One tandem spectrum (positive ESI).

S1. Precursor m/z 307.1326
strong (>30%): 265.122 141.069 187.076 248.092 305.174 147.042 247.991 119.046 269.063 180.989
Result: Neutral losses: C2H2O to 265.122. By mass alone: 141.069 C11H9+. Eluted at 6.1 min.

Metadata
MS platform: maXis 4G
Study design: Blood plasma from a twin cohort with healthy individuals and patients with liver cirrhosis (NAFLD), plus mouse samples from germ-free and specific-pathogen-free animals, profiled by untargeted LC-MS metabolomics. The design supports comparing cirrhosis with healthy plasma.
Run type: blank
Title: Nobel twin study blood plasma
Tags: blood, serum, twins, NAFLD, Cirrhosis
